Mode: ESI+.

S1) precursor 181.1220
    41.037|52 <C3H5+>
    43.019|7 <C2H3O+>
    43.053|8 <C3H7+>
    45.014|9
    46.994|11
    53.038|14 <C4H5+>
    55.053|25 <C4H7+>
    56.964|30
    65.037|8
    67.054|11 <C5H7+>
    68.999|8
    70.941|10
    70.981|17
    75.026|23
    77.038|100 <C6H5+>
    78.045|10
    79.054|20 <C6H7+>
    91.054|62 <C7H7+ (loss of C4H10O2)>
    93.069|12 <C7H9+ (loss of C4H8O2)>
    103.053|8
    105.000|9
    105.070|30 <C8H9+ (loss of C3H8O2)>
    107.084|7
    114.953|24
    116.062|7
    121.064|7 <C8H9O+ (loss of C3H8O)>
    121.099|10
    129.069|10 <C10H9+ (loss of CH8O2)>
What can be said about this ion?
Ion C11H17O2+, likely [M+H]+ of C11H16O2; structure open. Retention 1.9 min.
Possible structures for C11H16O2 [M+H]+ (probability): Dihydroactinidiolide, CC1(C)CCCC2(C)OC(=O)C=C12, p=14%; not listed, p=86%

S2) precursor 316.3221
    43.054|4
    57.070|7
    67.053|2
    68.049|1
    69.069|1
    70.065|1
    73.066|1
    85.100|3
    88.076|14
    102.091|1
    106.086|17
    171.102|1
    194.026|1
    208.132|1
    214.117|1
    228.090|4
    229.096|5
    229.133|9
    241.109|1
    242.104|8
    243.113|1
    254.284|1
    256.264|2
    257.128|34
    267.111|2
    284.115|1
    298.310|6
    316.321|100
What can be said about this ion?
Ion C19H42NO2+, likely [M+H]+ of C19H41NO2; structure open. Retention 1.9 min.

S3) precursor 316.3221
    41.038|13 <C3H5+>
    42.033|19 <C2H4N+>
    43.054|100 <C3H7+>
    44.049|23 <C2H6N+>
    57.069|57 <C4H9+>
    65.038|5 <C5H5+>
    67.055|7 <C5H7+>
    70.065|56 <C4H8N+>
    71.087|12
    77.038|6
    88.075|56 <C4H10NO+>
    106.086|8 <C4H12NO2+>
    154.076|6
    171.097|5
    184.111|6
    186.116|7
    198.090|6
    200.095|9
    201.138|16
    211.087|5
    213.102|25
    214.120|7
    227.080|14
    228.089|5
    229.134|7
    241.097|9
    242.103|7
    257.125|6
Identity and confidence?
Ion C19H42NO2+, likely [M+H]+ of C19H41NO2; structure open. Class: Organonitrogen compounds. Retention 1.9 min.
Possible structures for C19H41NO2 [M+H]+ (probability): 2-[2-hydroxyethyl(pentadecyl)amino]ethanol, CCCCCCCCCCCCCCCN(CCO)CCO, p=44%; 2-[2-hydroxyethyl(13-methyltetradecyl)amino]ethanol, CC(C)CCCCCCCCCCCCN(CCO)CCO, p=4%; not listed, p=52%

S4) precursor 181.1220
    43.053|2 <C3H7+>
    56.964|4
    57.070|4 <C4H9+>
    73.047|2
    75.024|1
    91.055|4 <C7H7+ (loss of C4H10O2)>
    93.070|2 <C7H9+ (loss of C4H8O2)>
    95.085|3 <C7H11+ (loss of C4H6O2)>
    107.085|8 <C8H11+ (loss of C3H6O2)>
    108.089|1
    109.064|1 <C7H9O+ (loss of C4H8O)>
    111.044|4 <C6H7O2+ (loss of C5H10)>
    117.047|2
    117.960|2
    121.102|5 <C9H13+ (loss of C2H4O2)>
    125.058|5 <C7H9O2+ (loss of C4H8)>
    131.999|3
    135.116|13 <C10H15+ (loss of CH2O2)>
    137.130|2
    139.061|2
    139.962|1
    140.014|10
    141.008|2
    145.099|3
    153.126|2
    156.988|1
    163.111|15 <C11H15O+ (loss of H2O)>
    181.122|100 <C11H17O2+ precursor>
Best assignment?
Tentatively Dihydroactinidiolide, CC1(C)CCCC2(C)OC(=O)C=C12 (C11H16O2, [M+H]+). Retention 1.9 min.
Possible structures for C11H16O2 [M+H]+ (probability): Dihydroactinidiolide, CC1(C)CCCC2(C)OC(=O)C=C12, p=58%; 4,8-dimethyl-4a,5,6,7,8,8a-hexahydroisochromen-1-one, CC1=COC(=O)C2C(C)CCCC12, p=4%; C=CC1C(C)CCC1C(=C)C(=O)O, p=4%; not listed, p=34%

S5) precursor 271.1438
    53.038|18 <C4H5+>
    115.053|17 <C9H7+>
    142.063|15
    144.079|20 <C10H10N+>
    155.073|20 <C11H9N+•>
    167.072|31 <C12H9N+•>
    168.079|18
    169.084|21
    170.095|19 <C12H12N+>
    171.091|17 <C11H11N2+>
    178.064|13 <C13H8N+ (loss of C3H11NO2)>
    181.077|22 <C12H9N2+ (loss of C4H10O2)>
    182.059|18 <C12H8NO+ (loss of C4H11NO)>
    182.096|13 <C13H12N+ (loss of C3H7NO2)>
    183.091|30 <C12H11N2+ (loss of C4H8O2)>
    184.064|29
    185.105|30
    195.090|36 <C13H11N2+ (loss of C3H8O2)>
    197.069|61 <C12H9N2O+ (loss of C4H10O)>
    197.106|15 <C13H13N2+ (loss of C3H6O2)>
    198.078|96 <C12H10N2O+•>
    199.086|27 <C12H11N2O+ (loss of C4H8O)>
    209.069|13 <C13H9N2O+ (loss of C3H10O)>
    211.087|28 <C13H11N2O+ (loss of C3H8O)>
    213.101|90 <C13H13N2O+ (loss of C3H6O)>
    225.066|18
    226.073|100
    241.097|38 <C14H13N2O2+ (loss of C2H6)>
What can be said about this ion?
Ion C16H19N2O2+, likely [M+H]+ of C16H18N2O2; structure open. Retention 2.0 min.

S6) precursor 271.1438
    79.052|5
    81.070|5 <C6H9+>
    98.977|5
    109.102|5 <C8H13+>
    148.074|5 <C9H10NO+>
    148.124|5
    149.095|5 <C10H13O+>
    168.956|8
    169.076|5 <C11H9N2+>
    196.076|5 <C13H10NO+ (loss of C3H9NO)>
    196.100|5
    200.130|8
    211.085|6 <C13H11N2O+ (loss of C3H8O)>
    211.122|24 <C14H15N2+ (loss of C2H4O2)>
    212.108|23
    213.103|14
    224.092|9
    226.122|8 <C15H16NO+ (loss of CH3NO)>
    227.081|7 <C13H11N2O2+ (loss of C3H8)>
    228.088|10
    239.116|5 <C15H15N2O+ (loss of CH4O)>
    240.125|13 <C15H16N2O+•>
    241.098|100 <C14H13N2O2+ (loss of C2H6)>
    242.104|12
    243.149|9 <C15H19N2O+ (loss of CO)>
    255.112|15 <C15H15N2O2+ (loss of CH4)>
    256.122|57 <C15H16N2O2+•>
    271.144|19 <C16H19N2O2+ precursor>
Which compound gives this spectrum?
Ion formula probably C16H19N2O2+. Retention 2.0 min.

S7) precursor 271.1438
    56.964|14
    95.047|18
    143.084|19 <C11H11+>
    148.074|20 <C9H10NO+>
    154.087|17 <C8H12NO2+>
    158.095|15 <C11H12N+>
    184.103|21
    188.099|18
    196.074|16 <C13H10NO+ (loss of C3H9NO)>
    199.085|16 <C12H11N2O+ (loss of C4H8O)>
    211.122|14 <C14H15N2+ (loss of C2H4O2)>
    212.081|12
    212.105|11 <C14H14NO+ (loss of C2H5NO)>
    213.064|28 <C12H9N2O2+ (loss of C4H10)>
    213.101|15 <C13H13N2O+ (loss of C3H6O)>
    223.086|21 <C14H11N2O+ (loss of C2H8O)>
    225.100|39 <C14H13N2O+ (loss of C2H6O)>
    226.072|13
    227.082|29 <C13H11N2O2+ (loss of C3H8)>
    228.125|30 <C14H16N2O+•>
    229.131|21 <C14H17N2O+ (loss of C2H2O)>
    241.097|100 <C14H13N2O2+ (loss of C2H6)>
    241.134|21 <C15H17N2O+ (loss of CH2O)>
    243.115|45
    243.150|11 <C15H19N2O+ (loss of CO)>
    255.113|19 <C15H15N2O2+ (loss of CH4)>
    256.119|83 <C15H16N2O2+•>
    271.142|24 <C16H19N2O2+ precursor>
Annotation?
Ion formula probably C16H19N2O2+. Retention 2.0 min.

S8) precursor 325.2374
    43.054|31 <C3H7+>
    55.054|25 <C4H7+>
    67.054|74 <C5H7+>
    79.054|53 <C6H7+>
    81.069|97 <C6H9+>
    83.085|14 <C6H11+>
    85.064|21 <C5H9O+>
    91.053|23 <C7H7+>
    93.069|85 <C7H9+>
    95.085|71 <C7H11+>
    99.081|26 <C6H11O+>
    105.070|25 <C8H9+>
    107.085|70 <C8H11+>
    109.101|81 <C8H13+>
    119.085|20 <C9H11+>
    121.101|97 <C9H13+>
    123.117|33 <C9H15+>
    131.085|38 <C10H11+>
    133.101|38 <C10H13+>
    135.117|100 <C10H15+>
    145.100|33 <C11H13+>
    147.116|23 <C11H15+>
    149.133|60 <C11H17+>
    159.116|26 <C12H15+>
    173.132|34 <C13H17+>
    205.195|21 <C15H25+>
    215.179|70 <C16H23+>
    233.190|57 <C16H25O+ (loss of C3H8O3)>
What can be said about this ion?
Likely the lipid MG 16:3 (C19H32O4, [M+H]+). Retention 2.0 min.

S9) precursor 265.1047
    41.038|49 <C3H5+>
    43.016|23
    43.053|33
    55.016|13 <CH4NaO+>
    69.068|28
    73.045|28
    77.037|20
    81.069|57 <C6H9+>
    81.111|3
    85.064|68 <C5H9O+>
    95.049|100 <C6H7O+>
    95.087|4
    117.058|34
    120.043|77
    120.095|4
    131.070|26 <C6H11O3+>
    131.086|44
    137.061|17
    141.069|58 <C11H9+>
    141.106|4
    141.125|4
    159.078|38 <C9H12NaO+>
    159.110|6
    208.029|6
    208.108|11 <C12H16O3+•>
    233.252|5
What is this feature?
Ion formula probably C12H18NaO5+. This scan alone may not settle the call. Retention 2.0 min.

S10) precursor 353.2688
    41.037|19 <C3H5+>
    43.018|20 <C2H3O+>
    43.054|25 <C3H7+>
    55.054|22 <C4H7+>
    67.053|78 <C5H7+>
    69.069|12 <C5H9+>
    79.054|49 <C6H7+>
    81.070|100 <C6H9+>
    85.065|11 <C5H9O+>
    91.054|50 <C7H7+>
    93.069|40 <C7H9+>
    95.085|31 <C7H11+>
    105.070|9 <C8H9+>
    107.086|30 <C8H11+>
    109.100|11 <C8H13+>
    110.105|7
    117.069|14 <C9H9+>
    119.085|32 <C9H11+>
    121.101|16 <C9H13+>
    129.070|7 <C10H9+>
    131.085|14 <C10H11+>
    143.086|10 <C11H11+>
    145.100|15 <C11H13+>
    153.069|7 <C12H9+>
    156.092|8
    159.117|7 <C12H15+>
    169.101|10 <C13H13+>
    175.147|8 <C13H19+>
What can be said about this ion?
Likely the lipid MG 18:3 (C21H36O4, [M+H]+). Retention 2.1 min.

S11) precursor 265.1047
    55.016|14
    56.020|16
    67.054|8 <C5H7+>
    79.053|24 <C6H7+>
    79.079|2
    83.048|12 <C5H7O+>
    193.051|13
    193.081|4
    265.104|100 <C12H18NaO5+ precursor>
Annotation?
Ion formula probably C12H18NaO5+. Retention 2.1 min.

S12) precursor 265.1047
    41.038|32 <C3H5+>
    45.032|79 <C2H5O+>
    45.053|7
    45.062|5
    82.997|100 <H3O5+>
    83.043|4
    102.970|85
    102.991|14
    103.053|3
    104.981|80 <C2HO5+>
    121.064|94 <C8H9O+>
    121.113|7
    125.114|90
    125.149|9
    130.077|90 <C10H10+•>
    130.123|2
    131.017|90
    131.078|9
    150.048|16
    173.998|78
    174.050|8
    263.014|8
What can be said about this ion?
Ion formula probably C12H18NaO5+. This scan alone may not settle the call. Retention 2.1 min.

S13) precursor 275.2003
    43.017|99 <C2H3O+>
    45.033|34 <C2H5O+>
    67.054|11 <C5H7+>
    69.070|9 <C5H9+>
    71.049|36 <C4H7O+>
    77.038|13 <C6H5+>
    81.069|17 <C6H9+>
    91.054|16 <C7H7+>
    93.069|100 <C7H9+>
    95.086|56 <C7H11+>
    105.068|9
    107.086|20 <C8H11+>
    109.064|23 <C7H9O+>
    111.080|11 <C7H11O+>
    117.069|10 <C9H9+>
    119.085|18 <C9H11+>
    121.100|41 <C9H13+>
    131.086|18 <C10H11+>
    135.080|31 <C9H11O+>
    137.096|44 <C9H13O+>
    147.116|11 <C11H15+>
    157.101|13 <C12H13+>
    158.108|18 <C12H14+•>
    159.116|12 <C12H15+>
    171.115|23 <C13H15+>
    173.133|39 <C13H17+>
    175.149|15 <C13H19+>
    199.146|9 <C15H19+ (loss of C3H8O2)>
Identity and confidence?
Ion C18H27O2+, likely [M+H]+ of C18H26O2; structure open. Retention 2.1 min.
Possible structures for C18H26O2 [M+H]+ (probability): CC(=O)C=CC=C(C)C=CC12OC1(C)CCCC2(C)C, p=15%; CC(=O)CCC=C(C)C=CC1=C(C)C(=O)CCC1(C)C, p=5%; not listed, p=80%

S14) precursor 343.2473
    43.054|19 <C3H7+>
    55.054|100 <C4H7+>
    57.069|25 <C4H9+>
    58.072|7
    69.069|48 <C5H9+>
    79.054|19 <C6H7+>
    81.071|10 <C6H9+>
    82.980|12
    83.086|32 <C6H11+>
    85.064|10 <C5H9O+>
    91.053|49 <C7H7+>
    93.070|23 <C7H9+>
    95.083|15
    97.100|8
    107.081|6
    121.021|14
    121.100|15 <C9H13+>
    123.116|9 <C9H15+>
    128.061|16 <C10H8+•>
    129.068|9
    171.115|13 <C13H15+>
    189.071|16
    223.083|16
    223.108|5
    237.062|8
    237.206|5
    266.068|7
    267.077|10
What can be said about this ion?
Ion formula probably C19H35O5+. Retention 2.1 min.

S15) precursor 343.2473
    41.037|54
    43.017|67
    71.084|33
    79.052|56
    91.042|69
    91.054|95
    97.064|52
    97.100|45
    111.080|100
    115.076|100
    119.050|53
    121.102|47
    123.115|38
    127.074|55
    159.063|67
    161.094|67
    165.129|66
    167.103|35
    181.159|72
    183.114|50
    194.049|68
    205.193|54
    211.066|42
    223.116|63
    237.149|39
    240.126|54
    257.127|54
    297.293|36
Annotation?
Ion formula probably C19H35O5+. This scan alone may not settle the call. Retention 2.1 min.

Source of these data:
Organism or sample type: Thapsia garganica
Preparation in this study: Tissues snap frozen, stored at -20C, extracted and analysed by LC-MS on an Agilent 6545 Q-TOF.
Data set: Thapsia Chemical Defense
Tags: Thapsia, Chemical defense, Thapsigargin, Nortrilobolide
